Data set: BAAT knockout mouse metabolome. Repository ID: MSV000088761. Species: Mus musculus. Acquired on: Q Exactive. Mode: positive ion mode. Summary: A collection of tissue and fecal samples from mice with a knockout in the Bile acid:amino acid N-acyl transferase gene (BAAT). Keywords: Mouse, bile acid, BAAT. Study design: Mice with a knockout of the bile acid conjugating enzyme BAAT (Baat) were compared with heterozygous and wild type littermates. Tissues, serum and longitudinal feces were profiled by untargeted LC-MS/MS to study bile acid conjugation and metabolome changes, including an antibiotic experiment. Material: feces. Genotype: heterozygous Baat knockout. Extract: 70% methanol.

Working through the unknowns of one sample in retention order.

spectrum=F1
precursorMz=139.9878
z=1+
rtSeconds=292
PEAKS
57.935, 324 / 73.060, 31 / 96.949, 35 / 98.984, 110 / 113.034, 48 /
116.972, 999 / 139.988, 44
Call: Likely inorganic or metal-containing ion. Confidence 0.80.

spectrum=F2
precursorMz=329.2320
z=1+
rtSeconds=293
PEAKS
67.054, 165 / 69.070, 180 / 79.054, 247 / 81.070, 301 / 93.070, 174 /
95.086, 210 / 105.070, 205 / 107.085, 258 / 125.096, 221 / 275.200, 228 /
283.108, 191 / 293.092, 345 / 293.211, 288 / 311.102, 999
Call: Composition C18H33O5+; not identified further. Confidence 0.97.
Peak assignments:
  293.211 C18H29O3+ (2 H2O lost)
  275.200 C18H27O2+ (3 H2O lost)
  125.096 C8H13O+
  107.085 C8H11+
  105.070 C8H9+
  95.086 C7H11+
  93.070 C7H9+
  81.070 C6H9+
  79.054 C6H7+
  69.070 C5H9+
  67.054 C5H7+

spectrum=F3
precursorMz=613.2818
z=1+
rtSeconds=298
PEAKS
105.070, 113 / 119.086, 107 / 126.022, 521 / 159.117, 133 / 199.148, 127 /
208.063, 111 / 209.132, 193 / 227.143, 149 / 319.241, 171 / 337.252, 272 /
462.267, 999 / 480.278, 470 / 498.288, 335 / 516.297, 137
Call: Composition C26H49N2O10S2+; not identified further. Likely class: Steroids and steroid derivatives. Confidence 0.97.
Peak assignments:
  516.297 C26H46NO7S+ (H3NO3S lost)
  227.143 C16H19O+
  208.063 C7H14NO4S+
  199.148 C15H19+
  159.117 C12H15+
  126.022 C2H8NO3S+
  119.086 C9H11+
  105.070 C8H9+

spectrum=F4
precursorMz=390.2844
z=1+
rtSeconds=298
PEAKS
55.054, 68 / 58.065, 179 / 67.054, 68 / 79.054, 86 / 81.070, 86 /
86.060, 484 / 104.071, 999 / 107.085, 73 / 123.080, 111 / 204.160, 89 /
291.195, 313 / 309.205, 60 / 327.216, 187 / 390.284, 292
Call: Best ion formula, uncertain: C20H40NO6+. This scan alone may not settle the call. Confidence 0.73.
Peak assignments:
  390.284 C20H40NO6+ (precursor)
  327.216 C18H31O5+ (C2H9NO lost)
  309.205 C18H29O4+ (C2H11NO2 lost)
  291.195 C18H27O3+ (C2H13NO3 lost)
  204.160 C10H22NO3+
  123.080 C8H11O+
  107.085 C8H11+
  104.071 C4H10NO2+
  86.060 C4H8NO+
  81.070 C6H9+
  79.054 C6H7+
  67.054 C5H7+
  58.065 C3H8N+
  55.054 C4H7+

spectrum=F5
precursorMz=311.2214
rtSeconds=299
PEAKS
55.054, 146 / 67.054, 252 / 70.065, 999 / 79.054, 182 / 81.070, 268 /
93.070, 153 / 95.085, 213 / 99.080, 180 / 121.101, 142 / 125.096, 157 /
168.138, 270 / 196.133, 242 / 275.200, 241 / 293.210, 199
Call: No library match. Formula: undetermined. Precursor loses H2O to 293.210, 2 H2O to 275.200. Fragments with one fitting formula: 125.096 C8H13O+, 121.101 C9H13+, 99.080 C6H11O+, 95.085 C7H11+, 93.070 C7H9+, 81.070 C6H9+, 79.054 C6H7+, 70.065 C4H8N+, 67.054 C5H7+, 55.054 C4H7+.

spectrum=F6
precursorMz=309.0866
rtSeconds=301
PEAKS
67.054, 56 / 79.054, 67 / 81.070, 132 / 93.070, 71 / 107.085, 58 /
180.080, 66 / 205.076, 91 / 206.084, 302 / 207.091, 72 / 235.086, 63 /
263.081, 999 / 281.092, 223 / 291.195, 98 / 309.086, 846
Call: Likely Flazin, O=C(O)c1cc2c([nH]c3ccccc32)c(-c2ccc(CO)o2)n1 (C17H12N2O4, [M+H]+). Likely class: Harmala alkaloids. Confidence 0.72.
Peak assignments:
  309.086 C17H13N2O4+ (precursor)
  281.092 C16H13N2O3+ (CO lost)
  263.081 C16H11N2O2+ (CH2O2 lost)
  235.086 C15H11N2O+ (C2H2O3 lost)
  207.091 C14H11N2+
  206.084 C14H10N2+•
  205.076 C14H9N2+
  180.080 C13H10N+
  79.054 C6H7+
  67.054 C5H7+
Chance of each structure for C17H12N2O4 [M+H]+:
  0.72 Flazin, O=C(O)c1cc2c([nH]c3ccccc32)c(-c2ccc(CO)o2)n1
  0.28 other

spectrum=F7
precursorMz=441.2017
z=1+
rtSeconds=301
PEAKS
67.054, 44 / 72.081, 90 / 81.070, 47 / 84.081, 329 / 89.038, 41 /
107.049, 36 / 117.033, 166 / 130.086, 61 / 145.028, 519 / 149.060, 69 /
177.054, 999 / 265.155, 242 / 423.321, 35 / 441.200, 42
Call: Likely Diferuloyl putrescine, COc1cc(C=CC(=O)NCCCCNC(=O)C=Cc2ccc(O)c(OC)c2)ccc1O (C24H28N2O6, [M+H]+). Likely class: Cinnamic acids and derivatives. Confidence 0.83.
Peak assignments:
  441.200 C24H29N2O6+ (precursor)
  265.155 C14H21N2O3+ from *NCCCCNC(=O)C=Cc1ccc(O)c(OC)c1
  177.054 C10H9O3+ feruloyl acylium
  149.060 C9H9O2+ from *C=Cc1ccc(O)c(OC)c1
  145.028 C9H5O2+
  130.086 C6H12NO2+
  117.033 C8H5O+
  89.038 C7H5+
  84.081 C5H10N+
  81.070 C6H9+
  72.081 C4H10N+
  67.054 C5H7+
Chance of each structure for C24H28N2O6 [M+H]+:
  0.83 Diferuloyl putrescine, COc1cc(C=CC(=O)NCCCCNC(=O)C=Cc2ccc(O)c(OC)c2)ccc1O
  0.17 other

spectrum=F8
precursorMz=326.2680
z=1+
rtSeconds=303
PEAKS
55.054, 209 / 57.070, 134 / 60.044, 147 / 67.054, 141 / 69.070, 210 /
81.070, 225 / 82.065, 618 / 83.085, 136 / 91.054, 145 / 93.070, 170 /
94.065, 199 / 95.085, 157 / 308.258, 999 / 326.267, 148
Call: A weak lead: SPB 19:3;O3, C19H35NO3, [M+H]+. Confidence 0.75.
Peak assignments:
  326.267 C19H36NO3+ (precursor)
  308.258 C19H34NO2+ (H2O lost)
  95.085 C7H11+
  94.065 C6H8N+
  93.070 C7H9+
  91.054 C7H7+
  83.085 C6H11+
  82.065 C5H8N+
  81.070 C6H9+
  69.070 C5H9+
  67.054 C5H7+
  60.044 C2H6NO+
  57.070 C4H9+
  55.054 C4H7+

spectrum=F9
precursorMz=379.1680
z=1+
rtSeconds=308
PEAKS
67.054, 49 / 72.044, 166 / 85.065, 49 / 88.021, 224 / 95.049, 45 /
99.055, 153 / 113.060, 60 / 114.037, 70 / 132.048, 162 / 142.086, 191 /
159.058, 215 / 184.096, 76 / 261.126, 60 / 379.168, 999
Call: Best ion formula, uncertain: C19H27N2O4S+. Confidence 0.80.
Peak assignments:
  379.168 C19H27N2O4S+ (precursor)
  261.126 C11H21N2O3S+
  184.096 C9H14NO3+
  159.058 C6H11N2OS+
  142.086 C7H12NO2+
  132.048 C5H10NOS+
  114.037 C5H8NS+
  113.060 C6H9O2+
  99.055 C4H7N2O+
  95.049 C6H7O+
  88.021 C3H6NS+
  85.065 C5H9O+
  72.044 C3H6NO+
  67.054 C5H7+
Chance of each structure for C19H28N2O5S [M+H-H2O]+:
  0.21 CC(C)(CO)C(O)C(=O)NCCC(=O)NCCSC(=O)Cc1ccccc1 (in silico)
  0.79 other

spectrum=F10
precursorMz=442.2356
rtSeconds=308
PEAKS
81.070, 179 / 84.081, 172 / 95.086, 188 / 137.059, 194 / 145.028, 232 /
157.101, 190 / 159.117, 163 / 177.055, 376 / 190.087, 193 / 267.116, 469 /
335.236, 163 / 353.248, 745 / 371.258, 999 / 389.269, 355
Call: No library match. Formula: undetermined. Fragments with one fitting formula: 159.117 C12H15+, 157.101 C12H13+, 95.086 C7H11+, 84.081 C5H10N+, 81.070 C6H9+.

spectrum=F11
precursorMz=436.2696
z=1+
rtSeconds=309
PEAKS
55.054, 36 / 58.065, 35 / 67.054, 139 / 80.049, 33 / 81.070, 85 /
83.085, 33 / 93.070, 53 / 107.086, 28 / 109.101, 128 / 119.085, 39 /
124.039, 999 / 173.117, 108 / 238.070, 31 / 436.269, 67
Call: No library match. Candidate ion formulas, none certain: C24H38NO6+ (97% of fragment height). If C24H38NO6+: assigned ions: 173.117 C9H17O3+, 109.101 C8H13+, 93.070 C7H9+, 81.070 C6H9+, 67.054 C5H7+.

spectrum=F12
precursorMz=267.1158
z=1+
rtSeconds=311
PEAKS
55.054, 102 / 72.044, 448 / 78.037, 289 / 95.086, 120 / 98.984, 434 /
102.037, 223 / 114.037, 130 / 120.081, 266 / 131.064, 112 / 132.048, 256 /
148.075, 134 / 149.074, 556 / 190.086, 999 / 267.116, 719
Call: Likely 3-[(2-phenylacetyl)amino]-N-(2-sulfanylethyl)propanamide, O=C(CCNC(=O)Cc1ccccc1)NCCS (C13H18N2O2S, [M+H]+). Confidence 0.71.
Peak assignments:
  267.116 C13H19N2O2S+ (precursor)
  190.086 C11H12NO2+ from *C(=O)CCNC(=O)Cc1ccccc1
  149.074 C5H13N2OS+ from *NCCC(=O)NCCS
  148.075 C9H10NO+ from *CNC(=O)Cc1ccccc1
  132.048 C5H10NOS+ from *CCC(=O)NCCS
  131.064 C5H11N2S+
  120.081 C8H10N+
  114.037 C5H8NS+
  102.037 C4H8NS+
  95.086 C7H11+
  78.037 C2H8NS+
  72.044 C3H6NO+
  55.054 C4H7+
Chance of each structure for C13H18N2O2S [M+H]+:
  0.71 3-[(2-phenylacetyl)amino]-N-(2-sulfanylethyl)propanamide, O=C(CCNC(=O)Cc1ccccc1)NCCS
  0.29 other

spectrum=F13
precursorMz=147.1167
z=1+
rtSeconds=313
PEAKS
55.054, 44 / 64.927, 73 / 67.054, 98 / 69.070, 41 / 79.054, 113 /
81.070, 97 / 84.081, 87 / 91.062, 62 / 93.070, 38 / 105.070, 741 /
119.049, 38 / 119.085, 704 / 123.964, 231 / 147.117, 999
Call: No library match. Formula: undetermined. Precursor loses C2H4 to 119.085, C3H6 to 105.070, C5H8 to 79.054. Fragments with one fitting formula: 119.085 C9H11+, 105.070 C8H9+, 93.070 C7H9+, 81.070 C6H9+, 79.054 C6H7+, 69.070 C5H9+, 67.054 C5H7+, 55.054 C4H7+.

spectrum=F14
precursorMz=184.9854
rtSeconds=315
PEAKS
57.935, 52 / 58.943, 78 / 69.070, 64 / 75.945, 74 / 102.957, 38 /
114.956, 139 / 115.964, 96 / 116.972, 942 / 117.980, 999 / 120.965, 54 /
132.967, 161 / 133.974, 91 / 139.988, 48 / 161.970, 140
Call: Likely inorganic or metal-containing ion. Confidence 0.80.

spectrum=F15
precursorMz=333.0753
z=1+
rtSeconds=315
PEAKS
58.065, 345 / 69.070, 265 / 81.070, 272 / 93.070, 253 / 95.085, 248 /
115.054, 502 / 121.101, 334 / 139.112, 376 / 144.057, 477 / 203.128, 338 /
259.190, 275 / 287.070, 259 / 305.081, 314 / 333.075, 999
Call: Best ion formula, uncertain: C20H13O5+.

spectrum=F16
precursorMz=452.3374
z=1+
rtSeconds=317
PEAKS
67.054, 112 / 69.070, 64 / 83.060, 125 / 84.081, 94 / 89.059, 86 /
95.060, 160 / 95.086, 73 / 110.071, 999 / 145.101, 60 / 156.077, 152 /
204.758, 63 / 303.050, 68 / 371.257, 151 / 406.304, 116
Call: Composition C26H46NO5+; not identified further. This scan alone may not settle the call.

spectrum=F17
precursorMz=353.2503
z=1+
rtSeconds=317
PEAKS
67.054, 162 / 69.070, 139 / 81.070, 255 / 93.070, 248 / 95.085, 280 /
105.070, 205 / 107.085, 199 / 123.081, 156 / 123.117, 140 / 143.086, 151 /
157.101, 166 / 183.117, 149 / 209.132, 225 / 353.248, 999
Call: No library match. Candidate ion formulas, none certain: C21H37O2S+ (76% of fragment height). Fragments with one fitting formula: 143.086 C11H11+, 123.117 C9H15+, 123.081 C8H11O+, 107.085 C8H11+, 105.070 C8H9+, 95.085 C7H11+, 93.070 C7H9+, 81.070 C6H9+, 69.070 C5H9+, 67.054 C5H7+.

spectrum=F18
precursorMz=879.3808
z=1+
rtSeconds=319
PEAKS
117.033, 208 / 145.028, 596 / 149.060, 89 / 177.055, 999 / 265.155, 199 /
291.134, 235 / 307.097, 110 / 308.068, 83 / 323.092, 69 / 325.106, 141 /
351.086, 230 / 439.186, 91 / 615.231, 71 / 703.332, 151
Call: Likely formula C48H54N4O12 ([M+H]+, ion C48H55N4O12+). Confidence 0.86.
Peak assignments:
  703.332 C38H47N4O9+
  439.186 C24H27N2O6+
  351.086 C20H15O6+
  325.106 C19H17O5+
  291.134 C15H19N2O4+
  265.155 C14H21N2O3+
  177.055 C10H9O3+
  149.060 C9H9O2+
  145.028 C9H5O2+
  117.033 C8H5O+

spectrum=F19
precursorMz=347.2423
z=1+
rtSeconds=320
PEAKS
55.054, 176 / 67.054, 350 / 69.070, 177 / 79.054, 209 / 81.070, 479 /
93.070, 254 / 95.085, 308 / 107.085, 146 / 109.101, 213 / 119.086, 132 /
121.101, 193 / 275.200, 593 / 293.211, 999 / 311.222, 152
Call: Likely formula C18H34O6 ([M+H]+, ion C18H35O6+). Likely class: Fatty Acyls. Confidence 0.98.
Peak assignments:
  311.222 C18H31O4+ (2 H2O lost)
  293.211 C18H29O3+ (3 H2O lost)
  275.200 C18H27O2+ (H8O4 lost)
  121.101 C9H13+
  119.086 C9H11+
  109.101 C8H13+
  107.085 C8H11+
  95.085 C7H11+
  93.070 C7H9+
  81.070 C6H9+
  79.054 C6H7+
  69.070 C5H9+
  67.054 C5H7+
  55.054 C4H7+
Chance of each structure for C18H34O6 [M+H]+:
  0.30 Phloionic acid, O=C(O)CCCCCCCC(O)C(O)CCCCCCCC(=O)O
  0.70 other

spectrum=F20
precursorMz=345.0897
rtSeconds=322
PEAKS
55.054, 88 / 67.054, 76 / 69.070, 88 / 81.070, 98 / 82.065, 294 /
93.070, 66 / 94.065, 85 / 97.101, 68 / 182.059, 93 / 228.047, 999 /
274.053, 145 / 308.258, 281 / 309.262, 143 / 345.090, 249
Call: Likely formula C17H16N2O4S ([M+H]+, ion C17H17N2O4S+). Confidence 0.80.
Peak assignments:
  345.090 C17H17N2O4S+ (precursor)
  274.053 C14H12NO3S+ (C3H5NO lost)
  228.047 C13H10NOS+
  182.059 C12H8NO+
  94.065 C6H8N+
  93.070 C7H9+
  82.065 C5H8N+
  81.070 C6H9+
  69.070 C5H9+
  67.054 C5H7+
  55.054 C4H7+

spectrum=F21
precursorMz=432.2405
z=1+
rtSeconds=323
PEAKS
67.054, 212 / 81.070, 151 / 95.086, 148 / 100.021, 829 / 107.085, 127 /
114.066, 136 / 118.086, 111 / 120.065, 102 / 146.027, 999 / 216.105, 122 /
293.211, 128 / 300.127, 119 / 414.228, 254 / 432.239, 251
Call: Best ion formula, uncertain: C21H38NO6S+. This scan alone may not settle the call. Confidence 0.68.
Peak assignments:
  432.239 C21H38NO6S+ (precursor)
  300.127 C14H22NO4S+
  293.211 C18H29O3+
  216.105 C10H18NO2S+
  146.027 C5H8NO2S+
  120.065 C4H10NO3+
  118.086 C5H12NO2+
  107.085 C8H11+
  100.021 C4H6NS+
  95.086 C7H11+
  81.070 C6H9+
  67.054 C5H7+

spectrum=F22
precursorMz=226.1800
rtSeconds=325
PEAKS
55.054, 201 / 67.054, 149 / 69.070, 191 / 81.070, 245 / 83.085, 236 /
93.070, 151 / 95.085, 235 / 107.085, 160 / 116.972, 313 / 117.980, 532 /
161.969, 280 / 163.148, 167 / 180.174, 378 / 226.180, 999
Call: Best ion formula, uncertain: C13H24NO2+. Confidence 0.81.
Peak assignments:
  226.180 C13H24NO2+ (precursor)
  180.174 C12H22N+ (CH2O2 lost)
  163.148 C12H19+ (CH5NO2 lost)
  107.085 C8H11+
  95.085 C7H11+
  93.070 C7H9+
  83.085 C6H11+
  81.070 C6H9+
  69.070 C5H9+
  67.054 C5H7+
  55.054 C4H7+
Chance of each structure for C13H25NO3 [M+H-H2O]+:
  0.11 13-amino-13-oxotridecanoic acid, NC(=O)CCCCCCCCCCCC(=O)O (in silico)
  0.89 other

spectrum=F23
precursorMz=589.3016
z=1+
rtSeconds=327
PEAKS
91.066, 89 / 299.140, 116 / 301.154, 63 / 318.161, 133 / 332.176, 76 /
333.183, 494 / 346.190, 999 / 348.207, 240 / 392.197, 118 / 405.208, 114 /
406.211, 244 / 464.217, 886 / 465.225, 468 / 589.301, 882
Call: Likely formula C33H40N4O6 ([M+H]+, ion C33H41N4O6+). Likely class: Tetrapyrroles and derivatives. Confidence 0.84.
Peak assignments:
  589.301 C33H41N4O6+ (precursor)
  465.225 C26H31N3O5+•
  464.217 C26H30N3O5+
  406.211 C24H28N3O3+
  405.208 C29H27NO+•
  392.197 C23H26N3O3+
  348.207 C22H26N3O+
  346.190 C22H24N3O+
  333.183 C21H23N3O+•
  332.176 C21H22N3O+
  301.154 C17H21N2O3+
  299.140 C17H19N2O3+
Chance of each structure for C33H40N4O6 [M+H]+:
  0.10 CC=C1C(=CC2=NC(=Cc3[nH]c(CC4NC(=O)C(CC)=C4C)c(C)c3CCC(=O)O)C(CCC(=O)O)=C2C)NC(=O)C1C (in silico)
  0.90 other

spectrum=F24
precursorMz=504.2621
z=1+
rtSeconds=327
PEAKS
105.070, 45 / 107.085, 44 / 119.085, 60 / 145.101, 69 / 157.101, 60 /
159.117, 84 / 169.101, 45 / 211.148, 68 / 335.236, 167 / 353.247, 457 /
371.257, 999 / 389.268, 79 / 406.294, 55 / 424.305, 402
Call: Composition C24H42NO8S+; not identified further.

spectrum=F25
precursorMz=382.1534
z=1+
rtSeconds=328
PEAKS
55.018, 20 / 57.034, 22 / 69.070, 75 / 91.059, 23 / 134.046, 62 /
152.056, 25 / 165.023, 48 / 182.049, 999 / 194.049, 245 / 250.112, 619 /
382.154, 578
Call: Likely CSc1nc(NCC=C(C)C)c2ncn(C3OC(CO)C(O)C3O)c2n1 (C16H23N5O4S, [M+H]+). Likely class: Purine nucleosides. Confidence 0.78.
Peak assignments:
  382.154 C16H24N5O4S+ (precursor)
  250.112 C11H16N5S+ from *n1cnc2c(NCC=C(C)C)nc(SC)nc21
  194.049 C7H8N5S+
  182.049 C6H8N5S+
  165.023 C6H5N4S+
  134.046 C5H4N5+
  69.070 C5H9+ from *CC=C(C)C
Chance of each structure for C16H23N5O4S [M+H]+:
  0.78 CSc1nc(NCC=C(C)C)c2ncn(C3OC(CO)C(O)C3O)c2n1
  0.22 other

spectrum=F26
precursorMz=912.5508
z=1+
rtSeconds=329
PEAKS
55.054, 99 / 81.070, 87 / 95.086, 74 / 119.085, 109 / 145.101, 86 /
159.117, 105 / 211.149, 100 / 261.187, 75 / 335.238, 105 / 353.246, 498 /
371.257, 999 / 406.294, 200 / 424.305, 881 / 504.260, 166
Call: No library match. Formula: undetermined. Fragments with one fitting formula: 159.117 C12H15+, 145.101 C11H13+, 119.085 C9H11+, 95.086 C7H11+, 81.070 C6H9+, 55.054 C4H7+.

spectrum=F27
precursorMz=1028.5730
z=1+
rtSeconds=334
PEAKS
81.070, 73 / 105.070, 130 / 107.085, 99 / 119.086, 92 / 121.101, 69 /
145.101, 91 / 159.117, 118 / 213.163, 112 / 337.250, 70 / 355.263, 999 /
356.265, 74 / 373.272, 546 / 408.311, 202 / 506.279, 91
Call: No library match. Formula: undetermined. Fragments with one fitting formula: 159.117 C12H15+, 145.101 C11H13+, 121.101 C9H13+, 119.086 C9H11+, 107.085 C8H11+, 105.070 C8H9+, 81.070 C6H9+.

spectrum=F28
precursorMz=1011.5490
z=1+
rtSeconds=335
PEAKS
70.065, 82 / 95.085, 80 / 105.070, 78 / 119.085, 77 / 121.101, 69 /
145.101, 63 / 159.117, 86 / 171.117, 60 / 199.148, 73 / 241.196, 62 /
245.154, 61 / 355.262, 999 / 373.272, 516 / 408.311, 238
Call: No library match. Formula: undetermined. Fragments with one fitting formula: 159.117 C12H15+, 145.101 C11H13+, 121.101 C9H13+, 119.085 C9H11+, 105.070 C8H9+, 95.085 C7H11+, 70.065 C4H8N+.

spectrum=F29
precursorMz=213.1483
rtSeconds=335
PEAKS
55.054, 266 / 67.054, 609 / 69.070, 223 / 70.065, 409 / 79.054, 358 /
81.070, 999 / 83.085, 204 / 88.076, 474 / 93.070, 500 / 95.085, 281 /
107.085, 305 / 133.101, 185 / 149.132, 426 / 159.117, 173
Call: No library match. Formula: undetermined. Precursor loses 3 H2O to 159.117, CH2O2 + H2O to 149.132. Fragments with one fitting formula: 149.132 C11H17+, 107.085 C8H11+, 95.085 C7H11+, 93.070 C7H9+, 83.085 C6H11+, 81.070 C6H9+, 79.054 C6H7+, 69.070 C5H9+, 67.054 C5H7+, 55.054 C4H7+.
